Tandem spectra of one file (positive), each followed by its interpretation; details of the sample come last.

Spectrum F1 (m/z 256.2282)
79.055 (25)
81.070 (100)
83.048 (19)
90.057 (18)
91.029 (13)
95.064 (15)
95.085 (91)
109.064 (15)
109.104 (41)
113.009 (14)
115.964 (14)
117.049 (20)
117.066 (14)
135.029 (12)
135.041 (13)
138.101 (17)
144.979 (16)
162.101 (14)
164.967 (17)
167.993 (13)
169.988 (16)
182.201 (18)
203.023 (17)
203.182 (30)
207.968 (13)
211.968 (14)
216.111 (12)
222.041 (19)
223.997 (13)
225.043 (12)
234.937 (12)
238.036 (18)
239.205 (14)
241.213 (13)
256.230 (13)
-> Best ion formula, uncertain: C15H30NO2+. Much of the strong signal is not assigned to this ion. Retention 3.4 min.

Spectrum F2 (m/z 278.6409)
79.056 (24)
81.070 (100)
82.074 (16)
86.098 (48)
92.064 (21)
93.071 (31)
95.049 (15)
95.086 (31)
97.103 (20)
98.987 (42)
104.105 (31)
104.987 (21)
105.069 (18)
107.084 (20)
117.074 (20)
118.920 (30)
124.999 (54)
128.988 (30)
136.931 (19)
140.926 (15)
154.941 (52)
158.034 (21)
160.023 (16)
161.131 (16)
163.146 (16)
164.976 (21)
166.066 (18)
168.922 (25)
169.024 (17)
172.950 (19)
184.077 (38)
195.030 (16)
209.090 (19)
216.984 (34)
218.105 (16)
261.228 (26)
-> Not annotated. Retention 3.5 min.

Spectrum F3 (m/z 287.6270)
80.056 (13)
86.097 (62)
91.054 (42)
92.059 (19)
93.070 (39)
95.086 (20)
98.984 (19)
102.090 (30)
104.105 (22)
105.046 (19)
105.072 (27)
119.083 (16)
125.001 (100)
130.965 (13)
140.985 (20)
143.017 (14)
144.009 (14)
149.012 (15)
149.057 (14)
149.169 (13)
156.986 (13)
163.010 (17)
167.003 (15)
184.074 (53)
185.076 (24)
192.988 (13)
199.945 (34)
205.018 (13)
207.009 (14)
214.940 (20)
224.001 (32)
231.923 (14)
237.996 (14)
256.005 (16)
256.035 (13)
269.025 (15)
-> Low-mass fragments fit 86.097 C5H12N+. Retention 3.5 min.

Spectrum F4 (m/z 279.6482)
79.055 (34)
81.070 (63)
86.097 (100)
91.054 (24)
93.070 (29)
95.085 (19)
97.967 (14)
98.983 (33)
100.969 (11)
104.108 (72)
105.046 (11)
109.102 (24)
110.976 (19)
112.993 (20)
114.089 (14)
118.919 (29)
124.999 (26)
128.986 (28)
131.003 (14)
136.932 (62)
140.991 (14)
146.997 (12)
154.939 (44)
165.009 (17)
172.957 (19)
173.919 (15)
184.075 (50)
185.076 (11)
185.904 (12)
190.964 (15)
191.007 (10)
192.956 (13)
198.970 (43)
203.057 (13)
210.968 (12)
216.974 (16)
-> Low-mass fragments fit 79.055 C6H7+. Retention 3.7 min.

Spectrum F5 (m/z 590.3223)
79.054 (18)
81.070 (26) C6H9+
85.072 (5)
86.096 (89) C5H12N+
87.098 (6)
91.057 (9)
95.086 (13) C7H11+
104.107 (96) C5H14NO+
105.070 (11) C8H9+
105.111 (20)
107.086 (6) C8H11+
117.070 (11) C9H9+
119.085 (13) C9H11+
125.000 (19)
135.081 (10) C9H11O+
146.983 (46)
154.938 (8) CO7P+
171.118 (7) C13H15+
172.951 (5)
176.991 (7)
184.073 (25)
186.981 (5) C6H4O5P+
198.968 (10)
216.970 (5)
266.080 (7)
284.062 (7)
325.182 (6) C21H25O3+
385.276 (12)
487.225 (6) C25H37NaO6P+
503.190 (7)
531.250 (100) C27H41NaO7P+ (C3H9N lost)
532.252 (23)
533.259 (8) C27H43NaO7P+ (C3H7N lost)
550.346 (10)
587.311 (8)
590.319 (46) C30H50NNaO7P+ (precursor)
-> A weak lead: LPC 22:6, C30H50NO7P, [M+Na]+. Retention 3.8 min.

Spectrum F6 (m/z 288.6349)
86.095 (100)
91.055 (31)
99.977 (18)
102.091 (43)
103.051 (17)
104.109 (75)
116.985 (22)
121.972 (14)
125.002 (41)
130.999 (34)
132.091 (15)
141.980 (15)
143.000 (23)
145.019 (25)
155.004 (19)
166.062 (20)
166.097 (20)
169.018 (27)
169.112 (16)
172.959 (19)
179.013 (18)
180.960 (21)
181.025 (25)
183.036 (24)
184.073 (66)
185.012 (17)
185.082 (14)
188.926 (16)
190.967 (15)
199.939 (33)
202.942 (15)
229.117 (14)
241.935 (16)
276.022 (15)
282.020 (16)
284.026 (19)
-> Low-mass fragments fit 86.095 C5H12N+. Retention 3.8 min.

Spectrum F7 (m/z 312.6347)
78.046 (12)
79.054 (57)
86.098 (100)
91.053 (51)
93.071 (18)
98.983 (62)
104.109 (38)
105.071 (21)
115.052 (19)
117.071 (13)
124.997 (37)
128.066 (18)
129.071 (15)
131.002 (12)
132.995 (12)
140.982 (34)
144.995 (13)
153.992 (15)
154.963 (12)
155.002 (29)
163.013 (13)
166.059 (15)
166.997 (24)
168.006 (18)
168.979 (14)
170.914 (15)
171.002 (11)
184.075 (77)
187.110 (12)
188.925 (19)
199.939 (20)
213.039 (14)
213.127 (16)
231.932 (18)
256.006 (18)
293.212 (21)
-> Low-mass fragments fit 104.109 C5H14NO+, 93.071 C7H9+, 86.098 C5H12N+. Commonly read as 104.109 (choline), though other structures fit. Retention 3.8 min.

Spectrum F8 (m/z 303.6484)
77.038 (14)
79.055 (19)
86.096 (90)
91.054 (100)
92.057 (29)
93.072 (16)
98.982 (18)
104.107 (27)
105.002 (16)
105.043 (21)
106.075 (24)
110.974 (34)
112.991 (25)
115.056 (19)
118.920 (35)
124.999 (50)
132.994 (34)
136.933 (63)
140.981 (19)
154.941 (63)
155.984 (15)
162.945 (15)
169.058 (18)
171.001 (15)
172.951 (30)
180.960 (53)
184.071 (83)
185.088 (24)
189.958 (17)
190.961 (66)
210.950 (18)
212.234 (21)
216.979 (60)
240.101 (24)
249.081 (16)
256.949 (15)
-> Low-mass fragments fit 86.096 C5H12N+. Retention 3.8 min.

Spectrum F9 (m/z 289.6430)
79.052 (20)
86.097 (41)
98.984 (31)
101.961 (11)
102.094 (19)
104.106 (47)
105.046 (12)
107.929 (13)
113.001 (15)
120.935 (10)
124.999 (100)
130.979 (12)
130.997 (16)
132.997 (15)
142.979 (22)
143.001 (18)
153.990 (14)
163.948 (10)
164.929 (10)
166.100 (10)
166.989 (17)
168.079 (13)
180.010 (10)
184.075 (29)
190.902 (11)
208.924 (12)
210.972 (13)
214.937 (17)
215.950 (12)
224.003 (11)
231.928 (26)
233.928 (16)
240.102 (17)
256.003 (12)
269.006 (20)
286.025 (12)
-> Low-mass fragments fit 86.097 C5H12N+. Retention 3.9 min.

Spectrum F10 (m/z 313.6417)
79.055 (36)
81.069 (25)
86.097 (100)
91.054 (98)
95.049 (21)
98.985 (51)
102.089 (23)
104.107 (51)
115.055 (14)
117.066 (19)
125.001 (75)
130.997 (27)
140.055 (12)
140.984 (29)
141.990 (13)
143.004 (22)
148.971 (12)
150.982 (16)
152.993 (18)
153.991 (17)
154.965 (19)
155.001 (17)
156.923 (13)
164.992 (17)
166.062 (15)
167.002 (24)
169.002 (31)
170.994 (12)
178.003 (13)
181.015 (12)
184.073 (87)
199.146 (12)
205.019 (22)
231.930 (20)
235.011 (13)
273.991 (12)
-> Low-mass fragments fit 104.107 C5H14NO+, 86.097 C5H12N+, 79.055 C6H7+. Commonly read as 104.107 (choline), though other structures fit. Retention 3.9 min.

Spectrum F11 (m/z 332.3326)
81.068 (3)
86.098 (1)
91.054 (100) C7H7+
92.058 (7)
93.065 (2)
100.107 (2)
104.107 (1)
105.044 (3)
117.065 (1)
121.103 (2)
124.087 (3)
133.101 (1)
136.935 (4)
152.140 (1)
154.944 (2)
165.977 (2)
173.125 (1)
175.150 (2)
176.935 (1)
176.991 (1)
179.010 (1)
184.079 (3)
199.936 (1)
202.968 (1)
224.194 (1)
231.929 (1)
240.233 (1)
240.270 (23) C16H34N+ (C7H8 lost)
241.239 (1)
241.274 (2)
280.265 (2)
282.962 (1)
291.888 (1)
297.279 (2)
330.314 (1)
332.331 (38) C23H42N+ (precursor)
-> [M]+ of C23H42N; a weak lead is Benzyl-dimethyl-tetradecylammonium, CCCCCCCCCCCCCC[N+](C)(C)Cc1ccccc1 or something close to it. Class: Benzene and substituted derivatives. This scan alone may not settle the call. Retention 4.0 min.
Structure candidates for C23H42N [M]+, most likely first: Benzyl-dimethyl-tetradecylammonium, CCCCCCCCCCCCCC[N+](C)(C)Cc1ccccc1, p=53% | other, p=47%

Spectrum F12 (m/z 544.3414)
79.058 (2)
81.071 (1)
86.096 (68) C5H12N+
87.100 (2)
93.070 (3)
95.085 (1)
98.984 (4)
104.107 (19) C5H14NO+
105.067 (2)
125.000 (53)
131.081 (1)
146.982 (2)
154.941 (1)
166.063 (3)
172.951 (2)
177.006 (1)
181.026 (1)
183.971 (1)
184.074 (100)
185.078 (3)
189.794 (1)
339.292 (2)
340.295 (1)
485.263 (5) C23H43NaO7P+ (C3H9N lost)
487.278 (1)
544.340 (5) C26H52NNaO7P+ (precursor)
-> Best ion formula, uncertain: C26H52NNaO7P+. Class: Glycerophospholipids. Retention 4.0 min.

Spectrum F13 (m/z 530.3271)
79.056 (44)
81.070 (44) C6H9+
83.055 (16)
84.080 (9) C5H10N+
86.096 (21) C5H12N+
89.058 (15)
90.066 (8)
93.072 (39) C7H9+
94.075 (8)
95.085 (20) C7H11+
97.094 (11)
98.060 (15) C5H8NO+
98.985 (11) H4O4P+
105.045 (16)
105.069 (23) C8H9+
107.085 (19) C8H11+
114.106 (10)
115.965 (9)
118.076 (19)
119.084 (14) C9H11+
120.094 (12)
122.074 (8)
131.084 (19) C10H11+
133.096 (13)
135.083 (21)
163.016 (9)
172.960 (9)
174.076 (8) C7H12NO4+
184.071 (23)
233.191 (14) C16H25O+
245.154 (8) C16H21O2+
277.213 (9)
292.900 (11)
387.283 (13)
389.308 (100) C25H41O3+
390.307 (33)
-> Composition C27H49NO7P+; not identified further. This scan alone may not settle the call. Retention 4.0 min.

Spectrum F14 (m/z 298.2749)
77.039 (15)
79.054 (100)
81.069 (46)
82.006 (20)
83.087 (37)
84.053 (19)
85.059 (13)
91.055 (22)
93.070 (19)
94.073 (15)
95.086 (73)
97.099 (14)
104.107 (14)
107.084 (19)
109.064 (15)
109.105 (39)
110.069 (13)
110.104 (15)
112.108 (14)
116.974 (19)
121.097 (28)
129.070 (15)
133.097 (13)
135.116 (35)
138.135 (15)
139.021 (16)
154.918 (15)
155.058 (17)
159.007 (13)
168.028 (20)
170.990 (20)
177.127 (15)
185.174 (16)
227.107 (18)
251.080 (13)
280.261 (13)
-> Composition C18H36NO2+; not identified further. Much of the strong signal is not assigned to this ion. Retention 4.0 min.

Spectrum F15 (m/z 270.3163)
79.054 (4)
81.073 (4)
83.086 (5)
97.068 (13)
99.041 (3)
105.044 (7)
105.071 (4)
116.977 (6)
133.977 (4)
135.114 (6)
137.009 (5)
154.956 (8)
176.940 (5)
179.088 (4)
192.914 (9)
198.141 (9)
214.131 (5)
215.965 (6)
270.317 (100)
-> Best ion formula, uncertain: C18H40N+. This scan alone may not settle the call. Retention 4.1 min.

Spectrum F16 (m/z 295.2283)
79.054 (73) C6H7+
81.029 (11)
81.070 (100) C6H9+
83.050 (23) C5H7O+
91.056 (35)
92.058 (15)
93.070 (33) C7H9+
95.052 (29)
95.085 (64) C7H11+
97.069 (17)
98.071 (12)
98.971 (14)
105.041 (13)
105.070 (15) C8H9+
107.083 (14)
119.085 (13) C9H11+
121.062 (13)
129.966 (13)
145.103 (26) C11H13+
148.965 (14)
151.108 (15)
159.118 (12) C12H15+
160.042 (10)
165.130 (10)
166.133 (16)
175.150 (10) C13H19+
177.165 (11) C13H21+
183.175 (17) C12H23O+
184.073 (23)
188.927 (10)
210.971 (11)
214.942 (12)
216.977 (12)
251.007 (11)
261.216 (13)
277.216 (15) C18H29O2+ (H2O lost)
-> Best ion formula, uncertain: C18H31O3+. Retention 4.1 min.

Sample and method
MS platform: maXis
Run type: pooled QC
Method: aqueous extract
Project: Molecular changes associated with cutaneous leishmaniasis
Keywords: Leishmania major, cutaneous leishmaniasis, footpads, cell culture, parasite
